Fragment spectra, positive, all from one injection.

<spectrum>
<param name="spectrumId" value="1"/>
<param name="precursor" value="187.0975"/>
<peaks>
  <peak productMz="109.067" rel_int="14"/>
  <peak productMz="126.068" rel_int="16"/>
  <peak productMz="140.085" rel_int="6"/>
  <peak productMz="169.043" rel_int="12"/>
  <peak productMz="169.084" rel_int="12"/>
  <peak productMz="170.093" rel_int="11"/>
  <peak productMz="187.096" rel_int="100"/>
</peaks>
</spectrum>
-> Ion formula probably C9H15O4+. This scan alone may not settle the call. RT 1.0 min.
Fragment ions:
- 187.096: C9H15O4+ (precursor)
- 109.067: C7H9O+ (loss of C2H6O3)
Chance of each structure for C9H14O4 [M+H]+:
- 6-methoxy-5(6)-dihydropenicillic acid, COC1=CC(=O)OC1(O)CC(C)C, p=0.09
- 1,1-Cyclopentanediacetic acid, O=C(O)CC1(CC(=O)O)CCCC1, p=0.04
- none of these, p=0.87

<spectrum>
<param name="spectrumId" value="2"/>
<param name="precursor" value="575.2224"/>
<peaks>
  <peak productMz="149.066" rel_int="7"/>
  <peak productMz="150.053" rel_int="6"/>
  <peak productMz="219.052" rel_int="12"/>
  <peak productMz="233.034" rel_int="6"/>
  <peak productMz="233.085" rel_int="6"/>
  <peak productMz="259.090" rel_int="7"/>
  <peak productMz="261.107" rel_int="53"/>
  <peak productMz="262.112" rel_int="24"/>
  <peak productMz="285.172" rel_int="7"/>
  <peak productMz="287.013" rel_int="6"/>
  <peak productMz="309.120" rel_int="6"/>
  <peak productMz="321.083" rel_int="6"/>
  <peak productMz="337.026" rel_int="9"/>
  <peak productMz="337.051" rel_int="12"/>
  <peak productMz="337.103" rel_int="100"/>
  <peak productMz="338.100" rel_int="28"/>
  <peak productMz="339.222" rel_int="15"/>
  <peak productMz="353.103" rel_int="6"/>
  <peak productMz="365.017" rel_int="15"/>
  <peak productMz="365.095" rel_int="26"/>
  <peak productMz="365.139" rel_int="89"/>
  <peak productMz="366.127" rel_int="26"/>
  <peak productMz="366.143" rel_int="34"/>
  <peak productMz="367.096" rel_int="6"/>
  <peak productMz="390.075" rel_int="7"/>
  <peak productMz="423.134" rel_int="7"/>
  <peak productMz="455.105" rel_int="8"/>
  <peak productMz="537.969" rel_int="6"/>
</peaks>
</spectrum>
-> Ion C31H36NaO9+, likely [M+Na]+ of C31H36O9; structure open. This scan alone may not settle the call. RT 0.9 min.
Fragment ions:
- 337.103: C18H18NaO5+
- 337.051: C13H14NaO9+
- 309.120: C12H21O9+
- 285.172: C15H25O5+
- 261.107: C13H18NaO4+
- 219.052: C8H11O7+

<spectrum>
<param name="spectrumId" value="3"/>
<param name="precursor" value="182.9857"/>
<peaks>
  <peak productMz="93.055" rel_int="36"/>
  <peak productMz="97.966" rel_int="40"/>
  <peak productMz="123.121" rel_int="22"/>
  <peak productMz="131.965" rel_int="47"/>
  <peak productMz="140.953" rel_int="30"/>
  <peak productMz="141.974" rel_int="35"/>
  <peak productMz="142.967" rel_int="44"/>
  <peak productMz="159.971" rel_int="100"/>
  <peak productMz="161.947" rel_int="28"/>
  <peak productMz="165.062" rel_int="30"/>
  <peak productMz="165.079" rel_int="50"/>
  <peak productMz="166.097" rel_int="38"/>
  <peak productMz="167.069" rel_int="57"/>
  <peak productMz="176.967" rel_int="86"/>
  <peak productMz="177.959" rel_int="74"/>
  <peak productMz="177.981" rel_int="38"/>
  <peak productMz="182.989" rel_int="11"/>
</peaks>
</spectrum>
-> Ion formula probably C9H4NaOS+. This scan alone may not settle the call. Some main peaks are unassigned, so the spectrum may be mixed. RT 0.8 min.

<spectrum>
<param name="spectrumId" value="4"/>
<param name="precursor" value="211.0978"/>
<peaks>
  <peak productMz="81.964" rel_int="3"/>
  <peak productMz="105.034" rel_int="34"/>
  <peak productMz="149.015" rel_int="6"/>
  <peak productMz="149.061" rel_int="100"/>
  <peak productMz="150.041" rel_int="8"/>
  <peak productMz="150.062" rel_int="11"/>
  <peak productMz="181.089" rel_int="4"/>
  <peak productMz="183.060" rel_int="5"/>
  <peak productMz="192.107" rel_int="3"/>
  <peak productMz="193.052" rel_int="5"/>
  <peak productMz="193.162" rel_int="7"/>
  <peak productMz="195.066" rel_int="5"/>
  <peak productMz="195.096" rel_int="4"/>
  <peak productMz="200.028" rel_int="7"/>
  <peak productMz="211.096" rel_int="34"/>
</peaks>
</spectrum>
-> Likely 2-(2-Hydroxyethoxy)ethyl benzoate, O=C(OCCOCCO)c1ccccc1 (C11H14O4, [M+H]+). Class: Benzene and substituted derivatives. This scan alone may not settle the call. RT 0.8 min.
Fragment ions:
- 211.096: C11H15O4+ (precursor)
- 195.066: C10H11O4+ (loss of CH4)
- 149.061: C9H9O2+ (piece *CCOC(=O)c1ccccc1)
- 105.034: C7H5O+ benzoyl
Chance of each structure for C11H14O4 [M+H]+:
- 2-(2-Hydroxyethoxy)ethyl benzoate, O=C(OCCOCCO)c1ccccc1, p=0.76
- none of these, p=0.24

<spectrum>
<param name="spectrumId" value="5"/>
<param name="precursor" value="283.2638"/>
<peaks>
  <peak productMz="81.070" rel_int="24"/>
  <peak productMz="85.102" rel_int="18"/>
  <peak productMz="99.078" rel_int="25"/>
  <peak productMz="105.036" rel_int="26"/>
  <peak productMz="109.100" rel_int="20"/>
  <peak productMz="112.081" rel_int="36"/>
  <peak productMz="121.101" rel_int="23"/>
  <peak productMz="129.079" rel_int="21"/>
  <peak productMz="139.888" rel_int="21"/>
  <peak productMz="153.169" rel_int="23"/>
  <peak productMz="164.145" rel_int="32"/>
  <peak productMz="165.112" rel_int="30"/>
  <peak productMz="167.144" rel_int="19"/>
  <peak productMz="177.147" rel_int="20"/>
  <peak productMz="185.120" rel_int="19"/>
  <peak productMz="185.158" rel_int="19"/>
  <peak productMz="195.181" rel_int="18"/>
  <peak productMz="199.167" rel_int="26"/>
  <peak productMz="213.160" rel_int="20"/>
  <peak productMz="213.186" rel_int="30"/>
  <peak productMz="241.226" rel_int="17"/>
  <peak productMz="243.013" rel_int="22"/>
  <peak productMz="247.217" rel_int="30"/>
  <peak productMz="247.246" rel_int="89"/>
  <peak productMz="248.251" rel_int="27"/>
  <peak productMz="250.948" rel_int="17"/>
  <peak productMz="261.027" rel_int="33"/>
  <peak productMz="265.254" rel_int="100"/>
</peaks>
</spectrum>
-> Ion formula probably C18H35O2+. Some main peaks are unassigned, so the spectrum may be mixed. RT 1.0 min.

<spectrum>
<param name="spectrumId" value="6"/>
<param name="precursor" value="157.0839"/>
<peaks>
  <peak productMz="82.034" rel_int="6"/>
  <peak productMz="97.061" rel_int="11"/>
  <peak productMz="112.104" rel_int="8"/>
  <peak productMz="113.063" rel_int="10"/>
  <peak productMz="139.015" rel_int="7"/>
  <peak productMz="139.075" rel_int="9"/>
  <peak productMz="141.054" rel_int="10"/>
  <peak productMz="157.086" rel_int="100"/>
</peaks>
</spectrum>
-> Ion formula probably C8H13O3+. This scan alone may not settle the call. RT 0.9 min.

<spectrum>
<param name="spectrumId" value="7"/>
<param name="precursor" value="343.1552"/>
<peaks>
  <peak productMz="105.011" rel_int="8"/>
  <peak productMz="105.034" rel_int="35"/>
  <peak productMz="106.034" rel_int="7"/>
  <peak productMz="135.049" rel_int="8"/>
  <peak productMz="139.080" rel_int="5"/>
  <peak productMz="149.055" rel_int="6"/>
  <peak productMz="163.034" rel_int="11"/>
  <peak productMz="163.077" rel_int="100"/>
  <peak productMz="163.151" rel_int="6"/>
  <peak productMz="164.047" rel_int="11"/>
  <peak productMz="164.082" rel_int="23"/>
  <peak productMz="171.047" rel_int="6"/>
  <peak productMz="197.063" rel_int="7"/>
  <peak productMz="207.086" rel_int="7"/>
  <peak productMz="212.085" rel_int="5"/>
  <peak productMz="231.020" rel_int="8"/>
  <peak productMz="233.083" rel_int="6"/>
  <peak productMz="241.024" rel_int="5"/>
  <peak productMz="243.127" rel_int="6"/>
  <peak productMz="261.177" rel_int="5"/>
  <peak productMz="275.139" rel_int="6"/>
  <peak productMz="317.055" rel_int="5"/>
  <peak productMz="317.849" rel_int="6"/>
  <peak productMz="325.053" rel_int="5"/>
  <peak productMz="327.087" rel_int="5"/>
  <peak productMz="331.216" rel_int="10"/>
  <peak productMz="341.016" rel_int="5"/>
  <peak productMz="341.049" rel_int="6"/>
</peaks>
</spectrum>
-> [M+H]+ of C20H22O5; best candidate, uncertain: Di(propylene glycol) dibenzoate, CC(COCC(C)OC(=O)c1ccccc1)OC(=O)c1ccccc1. RT 0.8 min.
Fragment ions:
- 233.083: C13H13O4+
- 163.077: C10H11O2+
- 105.034: C7H5O+
Chance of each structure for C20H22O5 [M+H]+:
- Di(propylene glycol) dibenzoate, CC(COCC(C)OC(=O)c1ccccc1)OC(=O)c1ccccc1, p=0.63
- 2-(2-benzoyloxypropoxy)propyl benzoate, CC(COC(=O)c1ccccc1)OCC(C)OC(=O)c1ccccc1, p=0.07
- 3-(3-benzoyloxypropoxy)propyl benzoate, O=C(OCCCOCCCOC(=O)c1ccccc1)c1ccccc1, p=0.05
- none of these, p=0.25

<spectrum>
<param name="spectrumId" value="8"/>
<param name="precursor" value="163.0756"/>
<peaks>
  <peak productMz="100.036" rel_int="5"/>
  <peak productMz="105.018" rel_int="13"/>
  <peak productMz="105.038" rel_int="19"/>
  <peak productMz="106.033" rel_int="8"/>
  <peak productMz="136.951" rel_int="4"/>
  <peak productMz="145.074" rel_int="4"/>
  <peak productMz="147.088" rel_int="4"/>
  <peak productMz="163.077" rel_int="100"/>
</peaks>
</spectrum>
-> Composition C10H11O2+; not identified further. This scan alone may not settle the call. RT 0.9 min.

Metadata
Sample origin: Homo sapiens
Instrument: maXis
Preparation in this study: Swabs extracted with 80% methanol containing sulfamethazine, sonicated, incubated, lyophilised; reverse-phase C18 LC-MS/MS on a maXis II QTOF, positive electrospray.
Treatment: decomposition of donor body outdoors
Method: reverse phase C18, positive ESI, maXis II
Clinical group: deceased
Extract: 80% methanol
Material: skin swab
Study: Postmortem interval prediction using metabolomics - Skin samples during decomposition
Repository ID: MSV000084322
